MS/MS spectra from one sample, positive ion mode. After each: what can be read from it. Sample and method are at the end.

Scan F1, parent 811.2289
111.044 : 37 / 147.043 : 1000 (C9H7O2+) / 148.047 : 95 / 165.053 : 23 / 169.049 : 28 /
173.059 : 23 / 187.074 : 21 / 195.027 : 80 (C9H7O5+) / 213.091 : 48 (C14H13O2+) / 231.101 : 30 /
257.079 : 36 / 275.089 : 36 / 293.101 : 811 (C15H17O6+) / 294.104 : 144 / 455.155 : 21
Identity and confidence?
Tentative composition C36H43O21+. Confidence 0.66. RT = 3.3 min

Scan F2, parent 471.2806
86.098 : 58 / 116.070 : 55 (C5H10NO2+) / 123.043 : 84 (C7H7O2+) / 147.044 : 864 (C9H7O2+) / 148.048 : 65 /
163.039 : 420 (C9H7O3+) / 164.042 : 46 / 165.052 : 94 / 177.053 : 30 / 199.180 : 110 (C11H23N2O+) /
213.093 : 22 / 220.095 : 60 / 222.112 : 1000 (C12H16NO3+) / 223.116 : 116 / 227.102 : 155 (C10H15N2O4+) /
227.175 : 81 (C12H23N2O2+) / 234.110 : 110 / 235.111 : 23 / 239.139 : 41 (C12H19N2O3+) / 243.134 : 23 /
293.102 : 314 / 293.185 : 197 (C16H25N2O3+) / 294.105 : 44 / 294.190 : 28 / 310.213 : 278 (C16H28N3O3+) /
311.215 : 31 / 454.230 : 39 / 455.216 : 31
Annotation?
Ion C22H39N4O7+, likely [M+H]+ of C22H38N4O7; structure open. This scan alone may not settle the call. Confidence 0.89. RT = 2.8 min

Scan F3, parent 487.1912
81.034 : 29 / 99.045 : 28 / 123.045 : 39 / 126.128 : 22 / 147.091 : 22 /
165.055 : 55 (C9H9O3+) / 175.086 : 87 (C10H11N2O+) / 191.081 : 1000 (C10H11N2O2+) / 192.084 : 121 / 233.093 : 32 /
236.128 : 182 (C13H18NO3+) / 237.133 : 24 / 289.117 : 53 (C15H17N2O4+) / 307.129 : 523 (C15H19N2O5+) / 307.201 : 81 (C17H27N2O3+) /
308.133 : 98 / 325.139 : 765 (C15H21N2O6+) / 326.143 : 128
Best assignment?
Ion C21H31N2O11+, likely [M+H]+ of C21H30N2O11; structure open. Class: Diazanaphthalenes. Confidence 0.85. RT = 2.7 min

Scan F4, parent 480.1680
105.033 : 108 (C7H5O+) / 109.065 : 138 (C7H9O+) / 119.049 : 733 (C8H7O+) / 129.101 : 81 / 131.051 : 77 (C6H11OS+) /
133.065 : 88 (C9H9O+) / 135.082 : 110 / 137.060 : 1000 (C8H9O2+) / 138.065 : 80 / 147.044 : 525 (C9H7O2+) /
148.048 : 71 / 149.058 : 133 / 151.075 : 841 (C9H11O2+) / 161.059 : 305 (C10H9O2+) / 162.067 : 227 (C10H10O2+•) /
175.075 : 280 (C11H11O2+) / 179.069 : 622 (C10H11O3+) / 180.073 : 107 / 187.073 : 152 / 193.031 : 133 (C10H9O2S+) /
193.087 : 146 (C11H13O3+) / 205.085 : 324 (C12H13O3+) / 251.110 : 104 (C14H19O2S+) / 279.100 : 84 (C18H15O3+) / 291.098 : 87 /
309.112 : 446 (C19H17O4+) / 310.111 : 78 (C15H20NO4S+) / 311.122 : 72
Which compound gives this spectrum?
Tentative composition C23H30NO8S+. Confidence 0.79. RT = 3.0 min

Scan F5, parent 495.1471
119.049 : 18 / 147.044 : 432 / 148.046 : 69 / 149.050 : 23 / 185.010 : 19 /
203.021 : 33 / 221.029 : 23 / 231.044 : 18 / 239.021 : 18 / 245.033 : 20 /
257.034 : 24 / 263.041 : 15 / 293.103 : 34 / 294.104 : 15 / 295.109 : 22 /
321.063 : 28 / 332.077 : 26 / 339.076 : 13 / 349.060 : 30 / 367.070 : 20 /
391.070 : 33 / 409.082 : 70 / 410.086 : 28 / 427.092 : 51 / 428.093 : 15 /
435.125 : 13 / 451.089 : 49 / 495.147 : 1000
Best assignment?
Likely calcium adduct ion: CaC15H32N2O12Na+. Confidence 0.57. RT = 2.9 min

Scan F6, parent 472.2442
86.096 : 86 (C5H12N+) / 112.113 : 28 / 116.072 : 56 / 123.044 : 53 (C7H7O2+) / 145.028 : 43 (C9H5O2+) /
147.043 : 241 (C9H7O2+) / 147.079 : 28 / 163.039 : 672 (C9H7O3+) / 164.042 : 46 / 165.053 : 52 /
199.179 : 139 (C11H23N2O+) / 207.065 : 29 / 220.096 : 1000 (C12H14NO3+) / 221.099 : 79 / 222.113 : 174 (C12H16NO3+) /
227.101 : 146 (C10H15N2O4+) / 227.174 : 68 (C12H23N2O2+) / 236.127 : 168 (C13H18NO3+) / 237.130 : 37 / 291.172 : 29 /
293.185 : 160 (C16H25N2O3+) / 294.189 : 46 / 310.211 : 568 (C16H28N3O3+) / 311.217 : 96 / 454.231 : 40 /
455.216 : 38 / 457.232 : 28 / 472.245 : 550 (C25H34N3O6+ (precursor))
Annotation?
Tentatively O=C(C=Cc1ccc(O)c(O)c1)NCCCNCCCCNC(=O)CCc1ccc(O)c(O)c1 (C25H33N3O6, [M+H]+). Class: Phenols. Confidence 0.61. RT = 2.8 min.
Possible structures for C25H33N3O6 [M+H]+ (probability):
O=C(C=Cc1ccc(O)c(O)c1)NCCCNCCCCNC(=O)CCc1ccc(O)c(O)c1, p=0.61
not listed, p=0.39

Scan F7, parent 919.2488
147.043 : 39 / 293.101 : 28 / 303.050 : 1000 (C15H11O7+) / 304.052 : 153 / 305.051 : 22 /
465.103 : 151 (C21H21O12+) / 466.103 : 43 / 757.198 : 137 (C36H37O18+) / 758.200 : 57 / 919.254 : 82 (C42H47O23+ (precursor))
Identity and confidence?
Tentatively Delphinidin-3-coumaroyl rutinoside-5-glucoside, CC1OC(OCC2OC(Oc3cc4c(OC5OC(CO)C(O)C(O)C5O)cc(O)cc4[o+]c3-c3cc(O)c(O)c(O)c3)C(O)C(O)C2O)C(O)C(O)C1OC(=O)C=Cc1ccc(O)cc1 or a related isomer (C42H47O23, [M]+). Class: Flavonoids. Confidence 0.54. RT = 3.1 min.
Possible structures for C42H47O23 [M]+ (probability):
Delphinidin-3-coumaroyl rutinoside-5-glucoside, CC1OC(OCC2OC(Oc3cc4c(OC5OC(CO)C(O)C(O)C5O)cc(O)cc4[o+]c3-c3cc(O)c(O)c(O)c3)C(O)C(O)C2O)C(O)C(O)C1OC(=O)C=Cc1ccc(O)cc1, p=0.54
CC1OC(OCC2OC(Oc3cc4c(OC5OC(CO)C(O)C(O)C5O)cc(O)cc4[o+]c3-c3cc(O)c(O)c(O)c3)C(O)C(O)C2O)C(O)C(OC(=O)C=Cc2ccc(O)cc2)C1O, p=0.04
not listed, p=0.42

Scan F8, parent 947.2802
331.081 : 1000 (C17H15O7+) / 332.084 : 179 / 333.086 : 31 / 493.133 : 167 (C23H25O12+) / 494.137 : 39 /
785.227 : 148 (C38H41O18+) / 786.232 : 65 / 947.279 : 100 (C44H51O23+ (precursor))
Best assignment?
Tentatively Malvidin-3-(p-coumaroyl)-rutinoside-5-glucoside, COc1cc(-c2[o+]c3cc(O)cc(OC4OC(CO)C(O)C(O)C4O)c3cc2OC2OC(COC3OC(C)C(OC(=O)C=Cc4ccc(O)cc4)C(O)C3O)C(O)C(O)C2O)cc(OC)c1O or a related isomer (C44H51O23, [M]+). Class: Flavonoids. Confidence 0.52. RT = 3.3 min.
Possible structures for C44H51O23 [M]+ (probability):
Malvidin-3-(p-coumaroyl)-rutinoside-5-glucoside, COc1cc(-c2[o+]c3cc(O)cc(OC4OC(CO)C(O)C(O)C4O)c3cc2OC2OC(COC3OC(C)C(OC(=O)C=Cc4ccc(O)cc4)C(O)C3O)C(O)C(O)C2O)cc(OC)c1O, p=0.52
COc1cc(-c2[o+]c3cc(O)cc(OC4OC(CO)C(O)C(O)C4O)c3cc2OC2OC(COC3OC(C)C(O)C(O)C3O)C(O)C(OC(=O)C=Cc3ccc(O)cc3)C2O)cc(OC)c1O, p=0.04
not listed, p=0.44

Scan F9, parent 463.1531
119.049 : 32 / 129.099 : 30 / 145.028 : 260 (C9H5O2+) / 146.033 : 51 / 147.043 : 125 (C9H7O2+) /
151.038 : 22 / 175.074 : 90 (C11H11O2+) / 177.054 : 1000 (C10H9O3+) / 178.058 : 145 / 218.083 : 38 /
302.041 : 26 / 303.050 : 61 (C15H11O7+) / 317.065 : 465 (C16H13O7+) / 318.066 : 43 / 342.127 : 40
Best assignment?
Ion C22H27N2O7S+, likely [M+H]+ of C22H26N2O7S; structure open. Class: Carboxylic acids and derivatives. Confidence 0.86. RT = 3.1 min.
Possible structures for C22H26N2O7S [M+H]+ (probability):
COc1cc(C=CC(=O)NCC(SCC(N)C(=O)O)c2ccc(O)c(OC)c2)ccc1O (in silico), p=0.14
not listed, p=0.86

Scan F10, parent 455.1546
119.049 : 64 (C8H7O+) / 120.085 : 53 / 129.101 : 45 / 147.044 : 1000 (C9H7O2+) / 148.046 : 159 /
149.058 : 64 (C9H9O2+) / 167.071 : 41 (C9H11O3+) / 293.101 : 173 (C15H17O6+) / 317.109 : 42 (C10H21O11+)
Identity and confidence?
Tentative composition C21H27O11+. Confidence 0.89. RT = 2.9 min

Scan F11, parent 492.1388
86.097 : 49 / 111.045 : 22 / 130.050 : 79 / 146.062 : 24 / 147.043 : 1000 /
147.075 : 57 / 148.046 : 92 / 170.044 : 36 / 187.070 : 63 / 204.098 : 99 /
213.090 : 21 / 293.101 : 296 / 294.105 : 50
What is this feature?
By mass alone: 147.075 C5H11N2O3+, 130.050 C5H8NO3+. RT = 2.9 min

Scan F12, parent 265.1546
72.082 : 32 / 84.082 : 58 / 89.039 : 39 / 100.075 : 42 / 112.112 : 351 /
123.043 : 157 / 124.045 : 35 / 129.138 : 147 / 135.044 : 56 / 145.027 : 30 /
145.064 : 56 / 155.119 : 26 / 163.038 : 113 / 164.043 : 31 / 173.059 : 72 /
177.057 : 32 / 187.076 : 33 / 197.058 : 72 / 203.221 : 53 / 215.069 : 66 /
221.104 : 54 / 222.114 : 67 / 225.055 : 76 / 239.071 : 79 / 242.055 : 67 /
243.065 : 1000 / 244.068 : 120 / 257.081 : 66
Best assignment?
Tentative composition C14H21N2O3+. The call may need more than this one scan. Much of the strong signal is not assigned to this ion. RT = 2.8 min

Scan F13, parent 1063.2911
147.043 : 422 (C9H7O2+) / 148.047 : 37 / 169.050 : 22 / 213.091 : 25 / 257.081 : 27 /
275.092 : 37 / 293.101 : 519 (C15H17O6+) / 294.106 : 94 / 317.065 : 510 (C16H13O7+) / 318.068 : 92 /
429.082 : 236 (C21H17O10+) / 430.086 : 61 / 447.092 : 1000 (C21H19O11+) / 448.095 : 255 / 449.098 : 55 /
479.117 : 51 (C22H23O12+) / 591.135 : 61 (C27H27O15+) / 609.143 : 42 (C27H29O16+) / 771.213 : 36 / 933.263 : 48 (C43H49O23+) /
934.264 : 21
What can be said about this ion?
Tentative composition C48H55O27+. Class: Flavonoids. Confidence 0.87. RT = 3.2 min

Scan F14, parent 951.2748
111.044 : 24 / 147.044 : 659 (C9H7O2+) / 148.047 : 63 / 167.033 : 331 (C8H7O4+) / 168.037 : 31 /
169.048 : 26 / 209.044 : 575 (C10H9O5+) / 210.047 : 64 / 213.090 : 34 / 231.101 : 23 /
257.080 : 25 / 275.091 : 32 / 293.101 : 617 (C15H17O6+) / 294.105 : 106 / 317.065 : 339 (C16H13O7+) /
318.068 : 59 / 335.076 : 1000 (C16H15O8+) / 336.079 : 171 / 337.082 : 30 / 359.075 : 42 (C18H15O8+) /
377.087 : 30 / 455.154 : 22 / 479.118 : 53 (C22H23O12+) / 771.212 : 40
Annotation?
Ion C43H51O24+, likely [M+H]+ of C43H50O24; structure open. Class: Flavonoids. Confidence 0.81. RT = 3.2 min

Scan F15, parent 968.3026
147.043 : 200 (C9H7O2+) / 167.033 : 108 (C8H7O4+) / 209.043 : 73 (C10H9O5+) / 293.101 : 282 (C15H17O6+) / 294.104 : 45 /
317.065 : 1000 (C16H13O7+) / 318.068 : 242 / 319.069 : 43 / 335.076 : 383 (C16H15O8+) / 336.079 : 74 /
479.118 : 216 (C22H23O12+) / 480.122 : 68 / 495.114 : 29 / 519.108 : 27 / 771.212 : 190 /
772.215 : 80 / 827.169 : 39 / 933.264 : 160 (C43H49O23+ (loss of H2O + NH3)) / 934.268 : 79 / 935.270 : 24
Best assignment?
Tentative composition C43H54NO24+. Confidence 0.54. RT = 3.2 min

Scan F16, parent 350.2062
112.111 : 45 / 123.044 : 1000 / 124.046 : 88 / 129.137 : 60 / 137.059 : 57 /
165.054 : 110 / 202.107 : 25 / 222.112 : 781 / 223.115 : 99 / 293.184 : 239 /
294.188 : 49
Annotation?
By mass alone: 129.137 C7H17N2+. Formula candidates: C18H28N3O4+ (83% of fragment height). RT = 3.2 min

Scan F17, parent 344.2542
72.082 : 266 / 86.097 : 1000 / 100.112 : 136 (C6H14N+) / 110.072 : 119 (C5H8N3+) / 123.046 : 47 /
132.102 : 108 (C6H14NO2+) / 151.041 : 60 / 185.164 : 871 (C10H21N2O+) / 186.167 : 86 / 213.161 : 108 /
231.171 : 202 (C11H23N2O3+)
Best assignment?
Ion formula C17H34N3O4+; adduct and structure open. Class: Polypeptides. Confidence 1.00. RT = 3.3 min

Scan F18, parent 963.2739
147.043 : 68 (C9H7O2+) / 167.032 : 35 / 293.101 : 75 (C15H17O6+) / 317.065 : 1000 (C16H13O7+) / 318.068 : 169 /
319.070 : 27 / 335.075 : 67 (C16H15O8+) / 479.117 : 201 (C22H23O12+) / 480.121 : 47 / 801.222 : 157 (C38H41O19+) /
802.225 : 69 / 963.275 : 112 (C44H51O24+ (precursor))
Annotation?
Tentatively COc1cc(C=CC(=O)OC2C(C)OC(OCC3OC(Oc4cc5c(OC6OC(CO)C(O)C(O)C6O)cc(O)cc5[o+]c4-c4cc(O)c(O)c(OC)c4)C(O)C(O)C3O)C(O)C2O)ccc1O or a related isomer (C44H51O24, [M]+). Class: Flavonoids. Confidence 0.53. RT = 3.2 min.
Possible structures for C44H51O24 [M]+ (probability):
COc1cc(C=CC(=O)OC2C(C)OC(OCC3OC(Oc4cc5c(OC6OC(CO)C(O)C(O)C6O)cc(O)cc5[o+]c4-c4cc(O)c(O)c(OC)c4)C(O)C(O)C3O)C(O)C2O)ccc1O, p=0.33
COc1ccc(C=CC(=O)OC2C(C)OC(OCC3OC(Oc4cc5c(OC6OC(CO)C(O)C(O)C6O)cc(O)cc5[o+]c4-c4cc(O)c(O)c(OC)c4)C(O)C(O)C3O)C(O)C2O)cc1O, p=0.04
COc1cc(C=CC(=O)OC2C(O)C(C)OC(OC3C(CO)OC(Oc4cc5c(OC6OC(CO)C(O)C(O)C6O)cc(O)cc5[o+]c4-c4cc(O)c(O)c(OC)c4)C(O)C3O)C2O)ccc1O, p=0.04
not listed, p=0.59

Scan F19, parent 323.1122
85.030 : 22 / 89.040 : 39 / 111.044 : 43 (C6H7O2+) / 117.034 : 210 (C8H5O+) / 135.041 : 22 /
145.028 : 851 (C9H5O2+) / 146.031 : 59 / 149.060 : 181 (C9H9O2+) / 150.060 : 25 / 177.054 : 1000 (C10H9O3+) /
178.057 : 86
What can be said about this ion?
Tentatively COc1cc(C=CC(=O)OC2C(C)OC(O)C(O)C2O)ccc1O or a related isomer (C16H20O8, [M+H-H2O]+). Class: Cinnamic acids and derivatives. Confidence 0.52. RT = 3.0 min.
Possible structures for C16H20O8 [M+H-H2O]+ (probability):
COc1cc(C=CC(=O)OC2C(C)OC(O)C(O)C2O)ccc1O, p=0.40
COc1cc(C=CC(=O)OC2C(O)C(C)OC(O)C2O)ccc1O, p=0.06
COc1cc(C=CC(=O)OC2C(O)OC(C)C(O)C2O)ccc1O, p=0.06
not listed, p=0.48

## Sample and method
Species: Solanum tuberosum
Mass spectrometer: maXis
Preparation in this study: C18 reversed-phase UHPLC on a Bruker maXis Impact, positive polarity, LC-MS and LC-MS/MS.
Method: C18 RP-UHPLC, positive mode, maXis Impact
Study: Food potato 2018
Tags: Food, potato
MassIVE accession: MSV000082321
